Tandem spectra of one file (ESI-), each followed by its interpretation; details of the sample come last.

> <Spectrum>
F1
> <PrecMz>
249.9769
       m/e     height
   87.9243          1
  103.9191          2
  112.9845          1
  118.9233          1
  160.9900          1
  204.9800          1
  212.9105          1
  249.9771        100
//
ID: Reads as inorganic or metal-containing ion. Confidence 0.80. RT 1.9 min. Energy setting: 30.

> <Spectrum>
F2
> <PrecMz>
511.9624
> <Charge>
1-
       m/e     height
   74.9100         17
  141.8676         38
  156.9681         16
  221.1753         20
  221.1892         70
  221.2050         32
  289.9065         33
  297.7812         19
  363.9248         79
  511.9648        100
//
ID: Reads as inorganic or metal-containing ion. Confidence 0.65. RT 2.0 min. Energy setting: 30.

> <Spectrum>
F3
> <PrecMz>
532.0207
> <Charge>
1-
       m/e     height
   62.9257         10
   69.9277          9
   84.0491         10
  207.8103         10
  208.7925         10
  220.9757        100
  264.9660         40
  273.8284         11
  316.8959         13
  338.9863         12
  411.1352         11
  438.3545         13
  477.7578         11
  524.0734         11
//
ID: Reads as inorganic or metal-containing ion. Confidence 0.65. RT 2.0 min. Energy setting: 30.

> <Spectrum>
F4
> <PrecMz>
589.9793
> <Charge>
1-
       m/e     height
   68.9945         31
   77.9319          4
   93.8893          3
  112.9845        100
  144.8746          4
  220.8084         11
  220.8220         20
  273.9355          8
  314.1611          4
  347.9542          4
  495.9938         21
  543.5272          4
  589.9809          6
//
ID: Reads as inorganic or metal-containing ion. Confidence 0.80. RT 2.1 min. Energy setting: 30.

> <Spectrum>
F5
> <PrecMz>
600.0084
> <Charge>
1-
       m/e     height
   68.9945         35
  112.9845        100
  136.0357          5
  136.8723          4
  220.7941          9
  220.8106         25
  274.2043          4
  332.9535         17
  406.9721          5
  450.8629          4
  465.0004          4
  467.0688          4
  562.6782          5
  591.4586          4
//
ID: Reads as inorganic or metal-containing ion. Confidence 0.80. RT 2.1 min. Energy setting: 30.

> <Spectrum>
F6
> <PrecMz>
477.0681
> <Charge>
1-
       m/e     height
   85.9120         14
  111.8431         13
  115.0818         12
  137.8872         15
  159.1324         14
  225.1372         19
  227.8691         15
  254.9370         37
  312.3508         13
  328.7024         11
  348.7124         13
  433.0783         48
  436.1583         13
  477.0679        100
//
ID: Best ion formula, uncertain: C21H17O13-. This scan alone may not settle the call. Much of the strong signal is not assigned to this ion. RT 2.1 min. Energy setting: 30.

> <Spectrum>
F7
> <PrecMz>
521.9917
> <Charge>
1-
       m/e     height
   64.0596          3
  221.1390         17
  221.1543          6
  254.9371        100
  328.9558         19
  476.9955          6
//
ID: Reads as inorganic or metal-containing ion. Confidence 0.80. RT 2.1 min. Energy setting: 30.

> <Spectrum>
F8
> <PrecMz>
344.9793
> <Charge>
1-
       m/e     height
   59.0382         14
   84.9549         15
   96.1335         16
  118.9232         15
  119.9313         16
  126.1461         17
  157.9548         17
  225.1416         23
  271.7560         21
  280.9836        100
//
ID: Reads as inorganic or metal-containing ion. Confidence 0.65. RT 2.3 min. Energy setting: 30.

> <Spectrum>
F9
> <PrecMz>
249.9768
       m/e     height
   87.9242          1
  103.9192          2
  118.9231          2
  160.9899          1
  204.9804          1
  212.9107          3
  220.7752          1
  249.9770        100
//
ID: Reads as inorganic or metal-containing ion. Confidence 0.80. RT 2.3 min. Energy setting: 30.

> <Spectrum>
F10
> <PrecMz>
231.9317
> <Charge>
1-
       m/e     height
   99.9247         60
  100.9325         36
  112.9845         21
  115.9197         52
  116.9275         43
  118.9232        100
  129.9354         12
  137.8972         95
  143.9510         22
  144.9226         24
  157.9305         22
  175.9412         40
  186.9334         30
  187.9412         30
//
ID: Reads as inorganic or metal-containing ion. Confidence 0.80. RT 2.4 min. Energy setting: 30.

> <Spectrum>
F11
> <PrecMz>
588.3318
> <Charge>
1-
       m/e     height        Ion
   84.8837         10
   97.0927         11
  106.9269         10
  141.0052         11
  220.8401         65
  220.8556         23
  224.0697         26 C7H15NO5P-
  244.2932         10
  303.2332        100 C20H31O2-
  368.3638         11
//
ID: Tentatively the lipid LPC 20:4 (C28H50NO7P, [M+HCOO]-). Confidence 0.68. RT 2.5 min. Energy setting: 30.

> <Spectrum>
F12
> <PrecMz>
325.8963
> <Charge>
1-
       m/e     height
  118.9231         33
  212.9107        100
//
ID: Reads as inorganic or metal-containing ion. Confidence 0.65. RT 2.5 min. Energy setting: 30.

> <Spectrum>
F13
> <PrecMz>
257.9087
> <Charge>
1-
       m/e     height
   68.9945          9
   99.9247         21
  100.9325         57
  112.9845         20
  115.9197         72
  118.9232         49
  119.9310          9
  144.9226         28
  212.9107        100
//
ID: Reads as inorganic or metal-containing ion. Confidence 0.80. RT 2.5 min. Energy setting: 30.

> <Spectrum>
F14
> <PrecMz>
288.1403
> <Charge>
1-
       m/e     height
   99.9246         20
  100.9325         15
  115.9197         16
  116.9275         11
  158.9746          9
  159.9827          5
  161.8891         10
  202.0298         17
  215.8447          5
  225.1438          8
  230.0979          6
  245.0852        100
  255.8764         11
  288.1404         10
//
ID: Ranked ion formulas (unconfirmed): C20H18NO- (30% of fragment height). RT 2.5 min. Energy setting: 30.

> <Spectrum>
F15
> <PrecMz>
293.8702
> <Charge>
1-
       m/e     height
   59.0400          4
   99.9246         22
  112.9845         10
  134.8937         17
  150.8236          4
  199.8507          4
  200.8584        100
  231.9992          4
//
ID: Reads as inorganic or metal-containing ion. Confidence 0.80. RT 2.5 min. Energy setting: 30.

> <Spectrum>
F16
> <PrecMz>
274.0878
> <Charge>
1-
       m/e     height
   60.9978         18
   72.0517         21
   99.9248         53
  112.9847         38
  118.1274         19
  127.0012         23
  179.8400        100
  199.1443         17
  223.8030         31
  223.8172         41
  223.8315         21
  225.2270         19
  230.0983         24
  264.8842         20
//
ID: Best ion formula, uncertain: C15H13FNO3-. This scan alone may not settle the call. Much of the strong signal is not assigned to this ion. RT 2.5 min. Energy setting: 30.

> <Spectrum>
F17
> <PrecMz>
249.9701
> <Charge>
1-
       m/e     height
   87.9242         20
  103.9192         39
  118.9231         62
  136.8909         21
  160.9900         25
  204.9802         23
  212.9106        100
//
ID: Reads as inorganic or metal-containing ion. Confidence 0.80. The spectrum may be mixed. RT 2.6 min. Energy setting: 30.

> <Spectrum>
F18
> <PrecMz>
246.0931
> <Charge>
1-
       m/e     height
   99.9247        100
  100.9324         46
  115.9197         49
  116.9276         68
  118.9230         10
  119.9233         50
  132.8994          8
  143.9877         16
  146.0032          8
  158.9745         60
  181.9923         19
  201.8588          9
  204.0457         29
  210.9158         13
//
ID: Reads as iron adduct ion (FeC10H22O3-). Confidence 0.56. RT 2.6 min. Energy setting: 30.

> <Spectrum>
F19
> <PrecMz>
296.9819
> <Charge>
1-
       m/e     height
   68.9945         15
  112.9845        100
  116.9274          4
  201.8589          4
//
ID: Reads as inorganic or metal-containing ion. Confidence 0.80. RT 2.6 min. Energy setting: 30.

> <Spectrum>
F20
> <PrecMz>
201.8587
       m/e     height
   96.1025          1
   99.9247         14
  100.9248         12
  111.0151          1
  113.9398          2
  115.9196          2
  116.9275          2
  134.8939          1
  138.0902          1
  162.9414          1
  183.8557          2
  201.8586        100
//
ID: Reads as inorganic or metal-containing ion. Confidence 0.80. RT 2.6 min. Energy setting: 30.

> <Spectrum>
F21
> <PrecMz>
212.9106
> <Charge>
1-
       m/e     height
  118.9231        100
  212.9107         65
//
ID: Reads as inorganic or metal-containing ion. Confidence 0.80. RT 2.7 min. Energy setting: 30.

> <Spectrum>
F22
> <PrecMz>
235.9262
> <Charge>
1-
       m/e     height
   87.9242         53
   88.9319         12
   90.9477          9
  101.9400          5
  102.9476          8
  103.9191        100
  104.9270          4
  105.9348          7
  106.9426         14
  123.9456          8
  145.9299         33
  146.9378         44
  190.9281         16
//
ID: Reads as inorganic or metal-containing ion. Confidence 0.80. RT 2.7 min. Energy setting: 30.

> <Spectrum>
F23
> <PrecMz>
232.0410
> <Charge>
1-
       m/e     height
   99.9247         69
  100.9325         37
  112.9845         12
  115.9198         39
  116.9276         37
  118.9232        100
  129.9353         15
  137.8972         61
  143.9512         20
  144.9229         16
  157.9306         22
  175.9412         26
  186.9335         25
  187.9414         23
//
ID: Reads as inorganic or metal-containing ion. Confidence 0.80. The spectrum may be mixed. RT 2.8 min. Energy setting: 30.

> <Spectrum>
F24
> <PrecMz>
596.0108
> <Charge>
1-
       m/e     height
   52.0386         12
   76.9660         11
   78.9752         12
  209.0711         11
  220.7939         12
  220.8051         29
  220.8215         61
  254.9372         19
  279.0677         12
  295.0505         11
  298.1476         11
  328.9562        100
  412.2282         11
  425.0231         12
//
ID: Reads as inorganic or metal-containing ion. Confidence 0.65. RT 2.9 min. Energy setting: 30.

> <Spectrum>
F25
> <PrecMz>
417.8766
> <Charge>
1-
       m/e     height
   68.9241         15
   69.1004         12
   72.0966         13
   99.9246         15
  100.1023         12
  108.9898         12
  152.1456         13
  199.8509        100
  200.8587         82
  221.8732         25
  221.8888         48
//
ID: Reads as inorganic or metal-containing ion. Confidence 0.80. RT 2.9 min. Energy setting: 30.

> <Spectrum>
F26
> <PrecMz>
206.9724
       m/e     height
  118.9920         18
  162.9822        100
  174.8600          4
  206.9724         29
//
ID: Reads as inorganic or metal-containing ion. This scan alone may not settle the call. Confidence 0.78. RT 3.0 min. Energy setting: 30.

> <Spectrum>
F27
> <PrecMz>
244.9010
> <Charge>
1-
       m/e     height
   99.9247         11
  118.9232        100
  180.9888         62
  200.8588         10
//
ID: Reads as inorganic or metal-containing ion. Confidence 0.80. The spectrum may be mixed. RT 3.0 min. Energy setting: 30.

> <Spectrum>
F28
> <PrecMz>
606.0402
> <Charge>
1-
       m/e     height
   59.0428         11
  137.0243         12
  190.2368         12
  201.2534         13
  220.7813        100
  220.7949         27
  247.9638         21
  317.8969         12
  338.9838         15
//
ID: Reads as inorganic or metal-containing ion. Confidence 0.65. RT 3.0 min. Energy setting: 30.

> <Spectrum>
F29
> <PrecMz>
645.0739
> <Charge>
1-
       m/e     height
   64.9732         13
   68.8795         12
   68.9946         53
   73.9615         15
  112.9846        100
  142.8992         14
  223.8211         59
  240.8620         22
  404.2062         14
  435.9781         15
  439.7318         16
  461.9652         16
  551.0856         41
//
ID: Reads as inorganic or metal-containing ion. Confidence 0.65. RT 3.0 min. Energy setting: 30.

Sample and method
Mass spectrometer: Thermo Q Exactive HF-X Orbitrap
Study design: Lipidomics of plasma lipoprotein fractions separated by size exclusion chromatography from transgenic mice carrying human PNPLA3 I148M or wild-type PNPLA3. The aim is to compare triglyceride abundance across VLDL fractions to assess VLDL secretion differences.
Run type: pooled QC
Method: reversed phase C30, polarity switching
Sample metadata: chromatography: Reversed phase; Thermo Accucore C30 (150 x 2.1 mm, 2.6 µm); material: Blood (plasma); sample source: Plasma VLDL Fraction
Dataset: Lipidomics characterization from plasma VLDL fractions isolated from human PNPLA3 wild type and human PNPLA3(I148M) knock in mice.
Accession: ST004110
